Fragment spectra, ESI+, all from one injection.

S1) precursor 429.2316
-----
m/z 110.0713 intensiteit 0.07 C5H8N3+
m/z 136.0796 intensiteit 0.04
m/z 142.0865 intensiteit 0.05 C7H12NO2+
m/z 143.1158 intensiteit 0.06 C7H15N2O+
m/z 167.0812 intensiteit 0.06 C8H11N2O2+
m/z 169.0960 intensiteit 0.08 C8H13N2O2+
m/z 169.1323 intensiteit 0.04 C9H17N2O+
m/z 173.1323 intensiteit 0.06 C13H17+
m/z 183.1052 intensiteit 0.04
m/z 185.0890 intensiteit 0.14
m/z 187.1104 intensiteit 0.10 C13H15O+
m/z 198.0899 intensiteit 0.04
m/z 203.1036 intensiteit 0.04
m/z 213.0915 intensiteit 0.06 C14H13O2+
m/z 215.0986 intensiteit 0.05 C4H15N4O6+
m/z 215.1379 intensiteit 1.00 C10H19N2O3+
m/z 216.1419 intensiteit 0.12
m/z 217.1222 intensiteit 0.05 C14H17O2+
m/z 225.1243 intensiteit 0.05
m/z 264.1205 intensiteit 0.05
m/z 295.1289 intensiteit 0.05 C14H19N2O5+ loss of C5H14N2O2
m/z 312.1522 intensiteit 0.04
-----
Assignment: C19H33N4O7+; most likely C19H32N4O7 as [M+H]+. No structure assigned. Likely class: Polypeptides. Retention 2.9 min.
Chance of each structure for C19H32N4O7 [M+H]+: 0.14 CC(C)C(N)C(=O)NC(CC(=O)O)C(=O)N1CCCC1C(=O)NC(C(=O)O)C(C)C (in silico); 0.03 CC(C)C(NC(=O)C1CCCN1C(=O)C(NC(=O)C(N)CC(=O)O)C(C)C)C(=O)O (in silico); 0.83 something else

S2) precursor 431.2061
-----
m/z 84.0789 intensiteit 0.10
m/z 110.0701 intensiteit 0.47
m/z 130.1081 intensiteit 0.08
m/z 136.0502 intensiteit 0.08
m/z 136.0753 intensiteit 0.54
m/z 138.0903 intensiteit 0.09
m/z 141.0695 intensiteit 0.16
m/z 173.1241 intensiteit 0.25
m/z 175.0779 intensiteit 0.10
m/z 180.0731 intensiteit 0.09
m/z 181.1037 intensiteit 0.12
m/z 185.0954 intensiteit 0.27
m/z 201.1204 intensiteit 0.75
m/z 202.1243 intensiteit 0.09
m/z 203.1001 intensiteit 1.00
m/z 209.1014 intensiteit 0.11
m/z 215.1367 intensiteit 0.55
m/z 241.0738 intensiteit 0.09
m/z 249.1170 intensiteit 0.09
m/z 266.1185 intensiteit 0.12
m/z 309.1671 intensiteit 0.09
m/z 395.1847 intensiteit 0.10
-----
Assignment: Small ions: 141.0695 C11H9+. No confident formula. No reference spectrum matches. Retention 2.8 min.

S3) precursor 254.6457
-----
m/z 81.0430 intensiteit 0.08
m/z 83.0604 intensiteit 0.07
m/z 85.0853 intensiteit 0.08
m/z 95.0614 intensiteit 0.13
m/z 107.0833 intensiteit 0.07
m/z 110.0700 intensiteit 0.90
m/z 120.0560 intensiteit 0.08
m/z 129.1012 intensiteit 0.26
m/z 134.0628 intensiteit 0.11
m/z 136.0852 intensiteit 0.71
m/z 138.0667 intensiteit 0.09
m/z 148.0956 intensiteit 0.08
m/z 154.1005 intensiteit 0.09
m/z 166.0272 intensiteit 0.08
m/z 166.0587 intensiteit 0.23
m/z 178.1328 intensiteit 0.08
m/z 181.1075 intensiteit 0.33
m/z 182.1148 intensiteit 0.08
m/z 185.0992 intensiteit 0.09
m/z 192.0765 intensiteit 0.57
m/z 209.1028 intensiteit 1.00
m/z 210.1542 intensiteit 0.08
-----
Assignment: No confident formula. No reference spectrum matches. Retention 2.8 min.

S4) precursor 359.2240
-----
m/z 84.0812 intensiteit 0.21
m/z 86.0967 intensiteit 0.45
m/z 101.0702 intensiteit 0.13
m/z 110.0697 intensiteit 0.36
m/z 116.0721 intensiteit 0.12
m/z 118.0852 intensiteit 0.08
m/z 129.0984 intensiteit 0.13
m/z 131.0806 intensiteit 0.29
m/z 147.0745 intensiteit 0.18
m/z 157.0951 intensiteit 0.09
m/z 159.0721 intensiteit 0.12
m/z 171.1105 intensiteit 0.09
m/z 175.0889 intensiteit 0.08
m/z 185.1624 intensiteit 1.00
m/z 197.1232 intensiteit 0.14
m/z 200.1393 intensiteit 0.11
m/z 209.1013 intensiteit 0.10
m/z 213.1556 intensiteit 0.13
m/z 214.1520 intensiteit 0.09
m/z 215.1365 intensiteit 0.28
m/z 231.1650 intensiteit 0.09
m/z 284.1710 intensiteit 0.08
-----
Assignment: Small ions: 147.0745 C5H11N2O3+, 118.0852 C5H12NO2+, 101.0702 C4H9N2O+, 86.0967 C5H12N+, 84.0812 C5H10N+. Commonly read as 86.0967 (leucine or isoleucine immonium), 84.0812 (lysine or pipecolate immonium), though other structures fit. No confident formula. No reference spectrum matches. Retention 2.9 min.

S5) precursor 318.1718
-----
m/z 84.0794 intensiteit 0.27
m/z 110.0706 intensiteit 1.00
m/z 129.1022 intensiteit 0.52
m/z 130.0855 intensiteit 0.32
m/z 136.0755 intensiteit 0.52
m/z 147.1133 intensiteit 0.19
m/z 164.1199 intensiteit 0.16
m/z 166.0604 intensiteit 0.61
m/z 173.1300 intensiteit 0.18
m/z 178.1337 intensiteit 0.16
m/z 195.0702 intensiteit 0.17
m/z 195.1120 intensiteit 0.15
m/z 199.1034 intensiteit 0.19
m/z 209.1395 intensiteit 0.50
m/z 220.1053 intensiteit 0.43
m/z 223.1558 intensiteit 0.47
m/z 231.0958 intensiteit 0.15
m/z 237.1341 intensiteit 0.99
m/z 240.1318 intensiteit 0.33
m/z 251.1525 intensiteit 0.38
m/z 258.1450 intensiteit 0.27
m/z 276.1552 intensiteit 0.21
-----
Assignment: Small ions: 84.0794 C5H10N+. Commonly read as 84.0794 (lysine or pipecolate immonium), though other structures fit. No confident formula. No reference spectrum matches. Retention 2.8 min.

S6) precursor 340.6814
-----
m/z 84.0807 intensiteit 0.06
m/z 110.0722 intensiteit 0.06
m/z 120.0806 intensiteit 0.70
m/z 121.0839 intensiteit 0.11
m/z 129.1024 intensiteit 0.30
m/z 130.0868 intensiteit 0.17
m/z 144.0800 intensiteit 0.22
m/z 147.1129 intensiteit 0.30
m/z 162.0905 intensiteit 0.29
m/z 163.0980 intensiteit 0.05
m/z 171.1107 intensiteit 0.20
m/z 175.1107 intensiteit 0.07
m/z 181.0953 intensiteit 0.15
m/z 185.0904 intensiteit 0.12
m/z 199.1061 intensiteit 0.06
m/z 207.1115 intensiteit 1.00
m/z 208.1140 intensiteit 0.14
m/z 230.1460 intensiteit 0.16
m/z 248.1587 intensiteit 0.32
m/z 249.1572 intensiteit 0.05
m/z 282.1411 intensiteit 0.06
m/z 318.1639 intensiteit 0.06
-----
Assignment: Small ions: 130.0868 C6H12NO2+, 120.0806 C8H10N+, 84.0807 C5H10N+. Commonly read as 120.0806 (phenylalanine immonium), though other structures fit. No confident formula. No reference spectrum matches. Retention 2.8 min.

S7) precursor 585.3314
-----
m/z 129.1015 intensiteit 0.10 C6H13N2O+
m/z 141.1014 intensiteit 0.09 C7H13N2O+
m/z 147.1111 intensiteit 0.12 C6H15N2O2+
m/z 157.0953 intensiteit 0.08
m/z 169.1307 intensiteit 0.08
m/z 185.0883 intensiteit 0.10
m/z 185.1637 intensiteit 0.53 C10H21N2O+
m/z 211.1524 intensiteit 0.32
m/z 213.1575 intensiteit 0.33
m/z 215.1344 intensiteit 0.09
m/z 238.1144 intensiteit 0.08 C6H16N5O5+
m/z 244.1236 intensiteit 0.08 C5H18N5O6+
m/z 282.1848 intensiteit 0.11
m/z 284.1187 intensiteit 0.09
m/z 299.2107 intensiteit 0.14 C19H27N2O+
m/z 355.1765 intensiteit 0.09 C18H27O7+
m/z 360.2175 intensiteit 0.11
m/z 371.2007 intensiteit 1.00
m/z 372.1944 intensiteit 0.12
m/z 412.2065 intensiteit 0.08
m/z 436.7436 intensiteit 0.08
m/z 585.3364 intensiteit 0.98 precursor
-----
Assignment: C25H45N8O8+; most likely C25H44N8O8 as [M+H]+. No structure assigned. Likely class: Polypeptides. This scan alone may not settle the call. Retention 2.8 min.
Chance of each structure for C25H44N8O8 [M+H]+: 0.15 CC(C)C(NC(=O)C1CCCN1C(=O)C(CC(=O)O)NC(=O)C(NC(=O)C(N)CCCNC(=N)N)C(C)C)C(=O)O (in silico); 0.85 something else

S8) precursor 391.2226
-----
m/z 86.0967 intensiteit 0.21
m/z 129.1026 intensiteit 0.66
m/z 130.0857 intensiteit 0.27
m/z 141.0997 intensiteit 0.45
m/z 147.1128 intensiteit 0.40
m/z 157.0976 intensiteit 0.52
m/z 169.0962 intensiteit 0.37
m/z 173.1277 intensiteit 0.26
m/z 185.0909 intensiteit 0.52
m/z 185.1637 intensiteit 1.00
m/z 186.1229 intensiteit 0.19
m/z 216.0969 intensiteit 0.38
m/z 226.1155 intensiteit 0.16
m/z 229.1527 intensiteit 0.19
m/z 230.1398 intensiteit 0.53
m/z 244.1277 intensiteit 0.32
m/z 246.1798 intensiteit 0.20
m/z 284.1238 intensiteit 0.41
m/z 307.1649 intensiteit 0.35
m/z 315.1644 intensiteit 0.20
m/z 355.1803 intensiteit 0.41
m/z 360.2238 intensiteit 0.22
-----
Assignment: Small ions: 129.1026 C6H13N2O+, 86.0967 C5H12N+. Commonly read as 86.0967 (leucine or isoleucine immonium), though other structures fit. No confident formula. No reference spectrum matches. Retention 2.8 min.

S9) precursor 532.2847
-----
m/z 84.0801 intensiteit 0.08 C5H10N+
m/z 115.0857 intensiteit 0.10 C5H11N2O+
m/z 129.1012 intensiteit 0.20 C6H13N2O+
m/z 130.0630 intensiteit 0.16
m/z 130.0833 intensiteit 0.11
m/z 158.0545 intensiteit 0.08 C5H8N3O3+
m/z 159.0897 intensiteit 1.00 C10H11N2+
m/z 170.0554 intensiteit 0.17 C6H8N3O3+
m/z 173.0935 intensiteit 0.08
m/z 204.1302 intensiteit 0.54
m/z 209.1172 intensiteit 0.07 C12H17O3+
m/z 230.1233 intensiteit 0.07 C8H16N5O3+
m/z 231.0916 intensiteit 0.07 C16H11N2+
m/z 232.0862 intensiteit 0.10 C15H10N3+
m/z 270.1059 intensiteit 0.09 C11H16N3O5+
m/z 271.1149 intensiteit 0.10
m/z 315.1398 intensiteit 0.08 C11H19N6O5+
m/z 373.1919 intensiteit 0.13
m/z 390.2061 intensiteit 0.18 C14H28N7O6+ loss of C11H10
m/z 391.2071 intensiteit 0.09
m/z 391.2320 intensiteit 0.11 C20H31N4O4+ loss of C5H7N3O2
m/z 532.2863 intensiteit 0.26 precursor
-----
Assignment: Tentatively CC(N)C(=O)NC(C)C(=O)NC(Cc1c[nH]c2ccccc12)C(=O)NCC(=O)NC(CCCCN)C(=O)O or a related isomer (C25H37N7O6, [M+H]+). Retention 2.8 min.
Chance of each structure for C25H37N7O6 [M+H]+: 0.63 CC(N)C(=O)NC(C)C(=O)NC(Cc1c[nH]c2ccccc12)C(=O)NCC(=O)NC(CCCCN)C(=O)O; 0.37 something else

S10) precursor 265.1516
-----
m/z 93.0702 intensiteit 0.06 C7H9+ loss of C7H12N2O3
m/z 95.0607 intensiteit 0.05 C5H7N2+ loss of C9H14O3
m/z 102.0456 intensiteit 0.04
m/z 103.0538 intensiteit 0.58 C8H7+ loss of C6H14N2O3
m/z 104.0538 intensiteit 0.10
m/z 107.0458 intensiteit 0.05 C2H7N2O3+ loss of C12H14
m/z 110.0724 intensiteit 0.11
m/z 111.0755 intensiteit 0.05
m/z 114.0901 intensiteit 0.04 C6H12NO+ loss of C8H9NO2
m/z 116.0208 intensiteit 0.04
m/z 116.0578 intensiteit 0.04
m/z 118.0639 intensiteit 0.06 C8H8N+ loss of C6H13NO3
m/z 120.0786 intensiteit 1.00
m/z 121.0817 intensiteit 0.11
m/z 130.0476 intensiteit 0.04
m/z 136.0752 intensiteit 0.04
m/z 141.0989 intensiteit 0.04
m/z 148.1168 intensiteit 0.06
m/z 158.0946 intensiteit 0.05 C11H12N+ loss of C3H9NO3
m/z 168.0651 intensiteit 0.04 C8H10NO3+ loss of C6H11N
m/z 168.1172 intensiteit 0.05
m/z 225.1051 intensiteit 0.04
-----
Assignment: Tentatively Phenylalanylvaline, CC(C)C(NC(=O)C(N)Cc1ccccc1)C(=O)O or a related isomer (C14H20N2O3, [M+H]+). Likely class: Carboxylic acids and derivatives. Retention 2.9 min.
Chance of each structure for C14H20N2O3 [M+H]+: 0.60 Phenylalanylvaline, CC(C)C(NC(=O)C(N)Cc1ccccc1)C(=O)O; 0.40 something else

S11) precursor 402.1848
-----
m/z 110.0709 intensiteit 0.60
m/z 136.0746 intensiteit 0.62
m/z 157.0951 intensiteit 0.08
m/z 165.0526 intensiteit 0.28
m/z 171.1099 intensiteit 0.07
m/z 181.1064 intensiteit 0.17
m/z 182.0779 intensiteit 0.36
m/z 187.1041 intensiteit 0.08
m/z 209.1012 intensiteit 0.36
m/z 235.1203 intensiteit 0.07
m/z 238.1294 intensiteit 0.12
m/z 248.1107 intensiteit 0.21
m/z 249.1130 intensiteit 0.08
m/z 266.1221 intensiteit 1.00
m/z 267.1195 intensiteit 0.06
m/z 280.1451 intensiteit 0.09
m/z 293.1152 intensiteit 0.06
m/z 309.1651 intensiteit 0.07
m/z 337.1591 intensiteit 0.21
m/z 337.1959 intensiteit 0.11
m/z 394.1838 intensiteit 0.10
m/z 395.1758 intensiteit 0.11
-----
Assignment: Candidate ion formulas, none certain: C17H28N3O8+ (83% of fragment height). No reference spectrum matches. Retention 2.8 min.

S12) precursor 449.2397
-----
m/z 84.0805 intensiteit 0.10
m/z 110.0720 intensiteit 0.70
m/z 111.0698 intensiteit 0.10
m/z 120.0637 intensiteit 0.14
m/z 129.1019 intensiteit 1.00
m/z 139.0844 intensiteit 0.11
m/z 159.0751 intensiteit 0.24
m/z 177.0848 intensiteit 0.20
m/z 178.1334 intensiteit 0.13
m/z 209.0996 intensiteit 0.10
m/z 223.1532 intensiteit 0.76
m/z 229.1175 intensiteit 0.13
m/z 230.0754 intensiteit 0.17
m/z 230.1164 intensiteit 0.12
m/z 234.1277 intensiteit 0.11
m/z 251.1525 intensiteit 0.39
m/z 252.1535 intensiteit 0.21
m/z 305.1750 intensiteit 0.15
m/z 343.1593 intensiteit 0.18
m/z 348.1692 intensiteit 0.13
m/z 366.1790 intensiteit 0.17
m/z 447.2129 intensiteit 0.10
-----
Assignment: Small ions: 120.0637 C4H10NO3+, 84.0805 C5H10N+. No confident formula. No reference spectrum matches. Retention 2.8 min.

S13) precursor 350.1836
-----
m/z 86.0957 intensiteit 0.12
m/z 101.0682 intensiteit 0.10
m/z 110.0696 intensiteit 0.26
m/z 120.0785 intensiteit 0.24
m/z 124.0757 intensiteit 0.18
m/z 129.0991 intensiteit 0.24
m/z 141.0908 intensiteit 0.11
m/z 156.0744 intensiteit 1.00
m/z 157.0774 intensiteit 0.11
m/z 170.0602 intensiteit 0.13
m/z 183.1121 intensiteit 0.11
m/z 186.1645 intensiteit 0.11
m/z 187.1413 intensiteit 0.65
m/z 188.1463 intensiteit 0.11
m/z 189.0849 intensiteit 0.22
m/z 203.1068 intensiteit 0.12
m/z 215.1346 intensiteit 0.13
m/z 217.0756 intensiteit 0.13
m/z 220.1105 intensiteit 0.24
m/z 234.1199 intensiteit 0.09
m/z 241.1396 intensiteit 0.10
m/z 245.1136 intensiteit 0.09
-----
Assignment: Small ions: 86.0957 C5H12N+. No confident formula. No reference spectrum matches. Retention 2.9 min.

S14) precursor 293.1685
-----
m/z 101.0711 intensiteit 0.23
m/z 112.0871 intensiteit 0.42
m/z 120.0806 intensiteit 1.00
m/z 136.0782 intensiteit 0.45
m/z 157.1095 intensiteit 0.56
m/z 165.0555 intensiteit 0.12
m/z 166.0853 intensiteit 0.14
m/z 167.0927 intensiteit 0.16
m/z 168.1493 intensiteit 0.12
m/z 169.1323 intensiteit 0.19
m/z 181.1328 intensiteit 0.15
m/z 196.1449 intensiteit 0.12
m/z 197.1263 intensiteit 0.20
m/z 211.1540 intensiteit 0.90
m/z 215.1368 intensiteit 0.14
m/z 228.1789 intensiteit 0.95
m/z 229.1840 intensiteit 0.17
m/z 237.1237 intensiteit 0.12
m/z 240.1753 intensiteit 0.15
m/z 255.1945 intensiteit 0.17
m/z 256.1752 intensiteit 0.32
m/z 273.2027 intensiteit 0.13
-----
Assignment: Small ions: 120.0806 C8H10N+, 101.0711 C4H9N2O+. Commonly read as 120.0806 (phenylalanine immonium), though other structures fit. No confident formula. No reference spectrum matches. Retention 2.8 min.

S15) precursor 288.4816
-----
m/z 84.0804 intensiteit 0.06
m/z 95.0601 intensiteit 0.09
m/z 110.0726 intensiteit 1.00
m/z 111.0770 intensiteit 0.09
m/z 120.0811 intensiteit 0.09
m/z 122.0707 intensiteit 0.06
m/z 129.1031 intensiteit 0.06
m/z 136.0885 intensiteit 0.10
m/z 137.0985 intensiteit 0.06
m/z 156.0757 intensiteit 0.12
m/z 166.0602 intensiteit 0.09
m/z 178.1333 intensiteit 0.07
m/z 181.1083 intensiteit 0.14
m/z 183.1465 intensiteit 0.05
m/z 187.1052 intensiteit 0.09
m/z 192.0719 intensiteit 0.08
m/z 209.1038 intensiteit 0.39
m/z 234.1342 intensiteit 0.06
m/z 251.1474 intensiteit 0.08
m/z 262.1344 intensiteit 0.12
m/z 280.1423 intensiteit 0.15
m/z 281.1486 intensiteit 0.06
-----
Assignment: Small ions: 84.0804 C5H10N+. No confident formula. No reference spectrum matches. Retention 2.9 min.

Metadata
Listed for the study as a whole: Homo sapiens, Bacteria
MS platform: Orbitrap Fusion
Study design: Fecal samples from patients with ulcerative colitis of varying endoscopic severity were profiled by metabolomics and TMT metaproteomics. The design compares severity groups (UC 1 to 5) based on clinical endoscopic scores.
Preparation in this study: Fecal samples; TMT MS3 quantitative proteomics on Orbitrap Fusion; metabolomics by LC-MS/MS on Bruker Maxis qTOF.
Data set: UC Severity Multiomics MSV000082094
